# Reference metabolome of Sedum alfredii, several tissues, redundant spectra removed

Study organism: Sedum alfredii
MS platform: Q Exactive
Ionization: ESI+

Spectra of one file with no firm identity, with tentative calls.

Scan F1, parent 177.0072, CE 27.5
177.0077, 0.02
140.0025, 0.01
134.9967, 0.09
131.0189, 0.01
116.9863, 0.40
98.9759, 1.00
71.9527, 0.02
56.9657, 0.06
Probably not a sample metabolite as such: calcium adduct ion, CaC4H9O5+. (p = 0.76)

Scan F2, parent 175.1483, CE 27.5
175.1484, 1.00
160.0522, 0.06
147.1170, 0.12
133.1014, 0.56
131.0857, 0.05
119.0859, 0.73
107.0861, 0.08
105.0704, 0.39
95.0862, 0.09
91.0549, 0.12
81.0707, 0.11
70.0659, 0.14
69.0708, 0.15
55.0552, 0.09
Precursor loses C2H4 to 147.1170, C3H6 to 133.1014, C4H8 to 119.0859, C5H8 to 107.0861. Fragments with one fitting formula: 147.1170 C11H15+, 133.1014 C10H13+, 131.0857 C10H11+, 119.0859 C9H11+, 107.0861 C8H11+, 105.0704 C8H9+, 95.0862 C7H11+, 91.0549 C7H7+, 81.0707 C6H9+. Commonly read as 91.0549 (benzyl or tropylium), though other structures fit.

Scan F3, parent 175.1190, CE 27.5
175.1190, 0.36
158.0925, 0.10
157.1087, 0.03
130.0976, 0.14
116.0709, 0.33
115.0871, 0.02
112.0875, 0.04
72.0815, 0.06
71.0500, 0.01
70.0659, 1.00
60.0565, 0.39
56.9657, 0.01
Tentatively Arginine, NC(N)=NCCCC(N)C(=O)O (C6H14N4O2, [M+H]+). Likely class: Carboxylic acids and derivatives. (p = 0.70).
Possible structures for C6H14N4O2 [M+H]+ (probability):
  Arginine, NC(N)=NCCCC(N)C(=O)O: 0.70
  other: 0.30
Fragment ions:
  70.0659 = C4H8N+ (loss of C2H7N3O2)
  72.0815 = C4H10N+ (loss of C2H5N3O2)
  116.0709 = C5H10NO2+ (loss of CH5N3)
  130.0976 = C5H12N3O+ (loss of CH3NO)
  158.0925 = C6H12N3O2+ (loss of NH3)
  175.1190 = C6H15N4O2+ (precursor)

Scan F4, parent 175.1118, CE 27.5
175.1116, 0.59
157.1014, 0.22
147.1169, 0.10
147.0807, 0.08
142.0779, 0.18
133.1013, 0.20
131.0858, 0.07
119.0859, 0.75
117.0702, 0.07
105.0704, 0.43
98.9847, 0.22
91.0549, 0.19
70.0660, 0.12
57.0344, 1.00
Precursor loses H2O to 157.1014, CO to 147.1169, C2H2O to 133.1013. Fragments with one fitting formula: 157.1014 C12H13+, 147.1169 C11H15+, 133.1013 C10H13+, 131.0858 C10H11+, 119.0859 C9H11+, 117.0702 C9H9+, 105.0704 C8H9+, 91.0549 C7H7+. Commonly read as 91.0549 (benzyl or tropylium), though other structures fit.

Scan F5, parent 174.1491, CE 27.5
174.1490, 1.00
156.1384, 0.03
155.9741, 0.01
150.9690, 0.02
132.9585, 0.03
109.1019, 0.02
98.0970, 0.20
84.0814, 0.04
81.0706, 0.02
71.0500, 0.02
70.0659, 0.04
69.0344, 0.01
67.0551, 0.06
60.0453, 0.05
C9H20NO2+; most likely C9H19NO2 as [M+H]+. No structure assigned. (p = 0.84).
Fragment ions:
  60.0453 = C2H6NO+ (loss of C7H14O)
  67.0551 = C5H7+ (loss of C4H13NO2)
  69.0344 = C4H5O+ (loss of C5H15NO)
  70.0659 = C4H8N+ (loss of C5H12O2)
  71.0500 = C4H7O+ (loss of C5H13NO)
  81.0706 = C6H9+ (loss of C3H11NO2)
  84.0814 = C5H10N+ (loss of C4H10O2)
  98.0970 = C6H12N+ (loss of C3H8O2)
  109.1019 = C8H13+ (loss of CH7NO2)
  156.1384 = C9H18NO+ (loss of H2O)
  174.1490 = C9H20NO2+ (precursor)

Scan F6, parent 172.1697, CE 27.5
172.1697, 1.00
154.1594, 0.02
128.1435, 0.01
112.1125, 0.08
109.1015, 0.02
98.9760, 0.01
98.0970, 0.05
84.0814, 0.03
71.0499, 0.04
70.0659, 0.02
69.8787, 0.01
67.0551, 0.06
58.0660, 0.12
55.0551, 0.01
C10H22NO+; most likely C10H21NO as [M+H]+. No structure assigned. (p = 0.73).
Possible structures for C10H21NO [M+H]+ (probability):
  1-(1-ethylpiperidin-2-yl)propan-2-ol, CCN1CCCCC1CC(C)O: 0.07
  3-(dimethylamino)octan-2-one, CCCCCC(C(C)=O)N(C)C: 0.04
  other: 0.89
Fragment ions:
  55.0551 = C4H7+ (loss of C6H15NO)
  58.0660 = C3H8N+ (loss of C7H14O)
  67.0551 = C5H7+ (loss of C5H15NO)
  70.0659 = C4H8N+ (loss of C6H14O)
  71.0499 = C4H7O+ (loss of C6H15N)
  84.0814 = C5H10N+ (loss of C5H12O)
  98.0970 = C6H12N+ (loss of C4H10O)
  109.1015 = C8H13+ (loss of C2H9NO)
  112.1125 = C7H14N+ (loss of C3H8O)
  128.1435 = C8H18N+ (loss of C2H4O)
  154.1594 = C10H20N+ (loss of H2O)
  172.1697 = C10H22NO+ (precursor)

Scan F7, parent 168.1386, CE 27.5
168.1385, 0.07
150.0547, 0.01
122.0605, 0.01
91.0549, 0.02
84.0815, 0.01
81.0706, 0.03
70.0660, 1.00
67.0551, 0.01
C10H18NO+; most likely C10H17NO as [M+H]+. No structure assigned. (p = 0.76).
Fragment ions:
  70.0660 = C4H8N+ (loss of C6H10O)
  168.1385 = C10H18NO+ (precursor)

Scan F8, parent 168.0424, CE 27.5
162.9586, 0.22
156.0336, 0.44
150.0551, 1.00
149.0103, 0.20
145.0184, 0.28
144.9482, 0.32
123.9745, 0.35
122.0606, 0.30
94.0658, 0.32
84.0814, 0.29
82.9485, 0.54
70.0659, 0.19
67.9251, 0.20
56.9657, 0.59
Precursor loses H3PO4 to 70.0659. Fragments with one fitting formula: 84.0814 C5H10N+. Commonly read as 84.0814 (lysine or pipecolate immonium), though other structures fit.

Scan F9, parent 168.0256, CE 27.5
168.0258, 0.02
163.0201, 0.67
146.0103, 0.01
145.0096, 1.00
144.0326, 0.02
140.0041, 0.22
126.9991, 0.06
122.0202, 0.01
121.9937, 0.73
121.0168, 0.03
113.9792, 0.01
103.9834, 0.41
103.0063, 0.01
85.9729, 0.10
Probably not a sample metabolite as such: magnesium adduct ion, MgC4H6N3O3+. (p = 0.55)

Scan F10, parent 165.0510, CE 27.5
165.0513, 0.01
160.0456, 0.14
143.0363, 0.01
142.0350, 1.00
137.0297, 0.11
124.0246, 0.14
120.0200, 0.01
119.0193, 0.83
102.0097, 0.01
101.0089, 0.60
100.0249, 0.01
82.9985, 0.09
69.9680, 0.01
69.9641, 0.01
Probably not a sample metabolite as such: magnesium adduct ion, MgC6H9N2O2+. (p = 0.94)

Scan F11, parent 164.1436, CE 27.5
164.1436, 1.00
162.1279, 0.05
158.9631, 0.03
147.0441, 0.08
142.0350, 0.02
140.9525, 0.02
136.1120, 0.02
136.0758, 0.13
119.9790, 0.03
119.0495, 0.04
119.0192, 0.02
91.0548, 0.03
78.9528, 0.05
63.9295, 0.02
Tentative composition C11H18N+. This spectrum alone may not be enough to confirm it.

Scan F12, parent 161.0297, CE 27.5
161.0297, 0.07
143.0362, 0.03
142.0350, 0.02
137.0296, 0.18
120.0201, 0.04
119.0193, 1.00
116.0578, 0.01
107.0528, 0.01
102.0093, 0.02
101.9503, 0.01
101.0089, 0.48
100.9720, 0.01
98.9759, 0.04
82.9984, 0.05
Probably not a sample metabolite as such: magnesium adduct ion, MgC4H9O5+. (p = 0.83)

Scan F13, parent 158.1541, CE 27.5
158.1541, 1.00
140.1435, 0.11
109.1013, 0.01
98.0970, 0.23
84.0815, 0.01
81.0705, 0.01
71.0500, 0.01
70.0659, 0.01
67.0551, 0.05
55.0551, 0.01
Tentatively Pinidinol, CC(O)CC1CCCC(C)N1 (C9H19NO, [M+H]+). Likely class: Piperidines. (p = 0.64).
Possible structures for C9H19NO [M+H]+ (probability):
  Pinidinol, CC(O)CC1CCCC(C)N1: 0.64
  1-(azepan-2-yl)propan-2-ol, CC(O)CC1CCCCCN1: 0.04
  1-[(2R,6R)-6-methylpiperidin-2-yl]propan-1-ol, CCC(O)C1CCCC(C)N1: 0.04
  other: 0.28
Fragment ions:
  67.0551 = C5H7+ (loss of C4H13NO)
  70.0659 = C4H8N+ (loss of C5H12O)
  71.0500 = C4H7O+ (loss of C5H13N)
  84.0815 = C5H10N+ (loss of C4H10O)
  98.0970 = C6H12N+ (loss of C3H8O)
  109.1013 = C8H13+ (loss of CH7NO)
  140.1435 = C9H18N+ (loss of H2O)
  158.1541 = C9H20NO+ (precursor)

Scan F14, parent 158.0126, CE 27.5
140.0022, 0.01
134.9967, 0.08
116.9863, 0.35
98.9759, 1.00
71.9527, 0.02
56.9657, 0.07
Probably not a sample metabolite as such: calcium adduct ion, CaC4H8NO3+. (p = 0.91)

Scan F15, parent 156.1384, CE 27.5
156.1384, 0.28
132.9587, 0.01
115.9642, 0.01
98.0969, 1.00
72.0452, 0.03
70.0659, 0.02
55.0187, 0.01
[M+H]+ of C9H17NO, probably 1-[(2S)-1-methylpiperidin-2-yl]propan-2-one, CC(=O)CC1CCCCN1C. (p = 0.74).
Possible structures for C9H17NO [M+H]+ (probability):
  1-[(2S)-1-methylpiperidin-2-yl]propan-2-one, CC(=O)CC1CCCCN1C: 0.74
  other: 0.26
Fragment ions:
  98.0969 = C6H12N+ (piece *C1CCCCN1C)
  156.1384 = C9H18NO+ (precursor)

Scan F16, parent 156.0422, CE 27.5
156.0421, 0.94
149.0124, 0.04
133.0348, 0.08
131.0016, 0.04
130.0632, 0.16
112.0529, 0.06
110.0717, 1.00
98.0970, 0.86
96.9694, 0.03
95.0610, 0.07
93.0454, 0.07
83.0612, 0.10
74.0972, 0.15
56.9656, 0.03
Fragments with one fitting formula: 93.0454 C5H5N2+.

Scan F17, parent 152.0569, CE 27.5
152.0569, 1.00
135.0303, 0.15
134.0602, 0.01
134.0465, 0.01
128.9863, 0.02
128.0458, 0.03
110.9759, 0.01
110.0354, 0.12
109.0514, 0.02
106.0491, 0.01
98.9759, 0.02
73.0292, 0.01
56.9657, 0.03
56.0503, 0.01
Tentative composition C5H6N5O+. This spectrum alone may not be enough to confirm it. (p = 0.82).
Fragment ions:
  56.0503 = C3H6N+ (loss of C2N4O)
  109.0514 = C4H5N4+ (loss of HNCO)
  110.0354 = C4H4N3O+ (loss of CH2N2)
  134.0465 = C5H4N5+ (loss of H2O)
  135.0303 = C5H3N4O+ (loss of NH3)
  152.0569 = C5H6N5O+ (precursor)

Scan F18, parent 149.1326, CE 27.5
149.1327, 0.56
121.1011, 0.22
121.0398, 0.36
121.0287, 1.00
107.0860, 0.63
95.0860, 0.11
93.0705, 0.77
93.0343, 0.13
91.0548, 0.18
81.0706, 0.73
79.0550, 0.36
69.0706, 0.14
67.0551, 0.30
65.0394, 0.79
Composition C11H17+; not identified further. (p = 1.00).
Fragment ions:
  65.0394 = C5H5+ (loss of C6H12)
  67.0551 = C5H7+ (loss of C6H10)
  69.0706 = C5H9+ (loss of C6H8)
  79.0550 = C6H7+ (loss of C5H10)
  81.0706 = C6H9+ (loss of C5H8)
  91.0548 = C7H7+ (loss of C4H10)
  93.0705 = C7H9+ (loss of C4H8)
  95.0860 = C7H11+ (loss of C4H6)
  107.0860 = C8H11+ (loss of C3H6)
  121.1011 = C9H13+ (loss of C2H4)
  149.1327 = C11H17+ (precursor)

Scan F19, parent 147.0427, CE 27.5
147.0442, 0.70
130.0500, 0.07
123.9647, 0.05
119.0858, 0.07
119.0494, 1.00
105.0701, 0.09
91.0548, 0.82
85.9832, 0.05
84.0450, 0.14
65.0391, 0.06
Fragments with one fitting formula: 91.0548 C7H7+, 84.0450 C4H6NO+, 65.0391 C5H5+. Commonly read as 91.0548 (benzyl or tropylium), though other structures fit.

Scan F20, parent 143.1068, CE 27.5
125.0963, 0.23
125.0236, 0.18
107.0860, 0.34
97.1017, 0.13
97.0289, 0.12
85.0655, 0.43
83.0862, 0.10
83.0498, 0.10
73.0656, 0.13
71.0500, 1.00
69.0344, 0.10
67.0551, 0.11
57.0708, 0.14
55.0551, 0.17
C8H15O2+; most likely C8H14O2 as [M+H]+. No structure assigned. (p = 0.87).
Fragment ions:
  55.0551 = C4H7+ (loss of C4H8O2)
  57.0708 = C4H9+ (loss of C4H6O2)
  67.0551 = C5H7+ (loss of C3H8O2)
  69.0344 = C4H5O+ (loss of C4H10O)
  71.0500 = C4H7O+ (loss of C4H8O)
  73.0656 = C4H9O+ (loss of C4H6O)
  83.0498 = C5H7O+ (loss of C3H8O)
  83.0862 = C6H11+ (loss of C2H4O2)
  85.0655 = C5H9O+ (loss of C3H6O)
  97.1017 = C7H13+ (loss of CH2O2)
  107.0860 = C8H11+ (loss of 2 H2O)
  125.0963 = C8H13O+ (loss of H2O)

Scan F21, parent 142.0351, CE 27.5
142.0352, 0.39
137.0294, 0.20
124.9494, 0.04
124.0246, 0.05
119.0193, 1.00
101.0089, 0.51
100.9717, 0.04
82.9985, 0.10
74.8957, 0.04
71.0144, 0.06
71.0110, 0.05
Probably not a sample metabolite as such: magnesium adduct ion, MgC4H8NO3+. (p = 0.95)

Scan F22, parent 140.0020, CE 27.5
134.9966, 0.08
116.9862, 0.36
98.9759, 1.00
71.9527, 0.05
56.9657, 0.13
Likely inorganic or metal-containing ion. (p = 0.80)

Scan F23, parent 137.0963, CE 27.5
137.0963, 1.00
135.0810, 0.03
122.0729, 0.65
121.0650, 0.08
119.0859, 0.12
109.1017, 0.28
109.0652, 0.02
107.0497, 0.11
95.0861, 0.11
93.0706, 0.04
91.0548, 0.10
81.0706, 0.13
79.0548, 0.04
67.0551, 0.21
C9H13O+; most likely C9H12O as [M+H]+. No structure assigned. (p = 0.89).
Possible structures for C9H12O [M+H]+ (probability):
  2,4,4-trimethylcyclohexa-2,5-dien-1-one, CC1=CC(C)(C)C=CC1=O: 0.22
  2,3,6-Trimethylphenol, Cc1ccc(C)c(O)c1C: 0.15
  2,3,5-trimethylphenol, Cc1cc(C)c(C)c(O)c1: 0.09
  2,3,4-trimethylcyclohexa-2,5-dien-1-one, CC1=C(C)C(C)C=CC1=O: 0.06
  3,4,5-trimethylphenol, Cc1cc(O)cc(C)c1C: 0.06
  other: 0.42
Fragment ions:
  67.0551 = C5H7+ (loss of C4H6O)
  79.0548 = C6H7+ (loss of C3H6O)
  81.0706 = C6H9+ (loss of C3H4O)
  91.0548 = C7H7+ (loss of C2H6O)
  93.0706 = C7H9+ (loss of C2H4O)
  95.0861 = C7H11+ (loss of C2H2O)
  107.0497 = C7H7O+ (loss of C2H6)
  109.1017 = C8H13+ (loss of CO)
  119.0859 = C9H11+ (loss of H2O)
  121.0650 = C8H9O+ (loss of CH4)
  122.0729 = C8H10O+•

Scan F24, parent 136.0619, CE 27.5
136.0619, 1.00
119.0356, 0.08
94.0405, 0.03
Composition C5H6N5+; not identified further. (p = 1.00).
Fragment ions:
  94.0405 = C4H4N3+ (loss of CH2N2)
  119.0356 = C5H3N4+ (loss of NH3)
  136.0619 = C5H6N5+ (precursor)

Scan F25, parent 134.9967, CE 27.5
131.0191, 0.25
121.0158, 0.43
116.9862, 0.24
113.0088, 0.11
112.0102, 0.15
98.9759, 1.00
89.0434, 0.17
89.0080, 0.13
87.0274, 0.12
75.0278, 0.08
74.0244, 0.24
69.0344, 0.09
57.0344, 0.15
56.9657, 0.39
Precursor loses H2O to 116.9862, 2 H2O to 98.9759. Fragments with one fitting formula: 74.0244 C2H4NO2+.

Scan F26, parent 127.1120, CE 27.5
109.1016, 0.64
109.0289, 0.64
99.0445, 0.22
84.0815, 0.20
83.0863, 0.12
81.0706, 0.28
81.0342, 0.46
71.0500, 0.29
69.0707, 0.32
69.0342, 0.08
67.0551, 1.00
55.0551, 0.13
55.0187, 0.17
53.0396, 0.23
Precursor loses H2O to 109.1016, C2H6O to 81.0706, C4H8 to 71.0500. Fragments with one fitting formula: 109.1016 C8H13+, 84.0815 C5H10N+, 83.0863 C6H11+, 81.0706 C6H9+, 69.0342 C4H5O+. Commonly read as 84.0815 (lysine or pipecolate immonium), though other structures fit.

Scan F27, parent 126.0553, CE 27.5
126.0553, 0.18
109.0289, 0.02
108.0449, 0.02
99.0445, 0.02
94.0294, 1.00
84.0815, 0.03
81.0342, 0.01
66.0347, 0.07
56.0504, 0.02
C6H8NO2+; most likely C6H7NO2 as [M+H]+. No structure assigned. (p = 0.90).
Fragment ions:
  66.0347 = C4H4N+ (loss of C2H4O2)
  94.0294 = C5H4NO+ (loss of CH4O)
  126.0553 = C6H8NO2+ (precursor)

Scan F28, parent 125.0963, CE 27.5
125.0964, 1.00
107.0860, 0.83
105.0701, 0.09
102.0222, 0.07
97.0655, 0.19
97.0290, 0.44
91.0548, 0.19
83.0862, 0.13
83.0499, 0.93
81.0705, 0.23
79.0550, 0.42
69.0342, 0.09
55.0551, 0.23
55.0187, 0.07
C8H13O+; most likely C8H12O as [M+H]+. No structure assigned. (p = 0.77).
Possible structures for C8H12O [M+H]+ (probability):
  2,4-dimethylcyclohex-2-en-1-one, CC1=CC(C)CCC1=O: 0.11
  3,4-dimethylcyclohex-2-en-1-one, CC1=CC(=O)CCC1C: 0.07
  1-(5-methylcyclopenten-1-yl)ethanone, CC(=O)C1=CCCC1C: 0.03
  2,3-Dimethyl-2-cyclohexen-1-one, CC1=C(C)C(=O)CCC1: 0.03
  other: 0.76
Fragment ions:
  55.0187 = C3H3O+ (loss of C5H10)
  55.0551 = C4H7+ (loss of C4H6O)
  69.0342 = C4H5O+ (loss of C4H8)
  79.0550 = C6H7+ (loss of C2H6O)
  81.0705 = C6H9+ (loss of C2H4O)
  83.0499 = C5H7O+ (loss of C3H6)
  83.0862 = C6H11+ (loss of C2H2O)
  91.0548 = C7H7+ (loss of CH6O)
  97.0655 = C6H9O+ (loss of C2H4)
  107.0860 = C8H11+ (loss of H2O)
  125.0964 = C8H13O+ (precursor)

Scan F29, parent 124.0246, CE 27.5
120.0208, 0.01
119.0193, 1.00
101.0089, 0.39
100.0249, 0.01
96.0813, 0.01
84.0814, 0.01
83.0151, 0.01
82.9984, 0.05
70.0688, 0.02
Probably not a sample metabolite as such: magnesium adduct ion, MgC4H6NO2+. (p = 0.91)
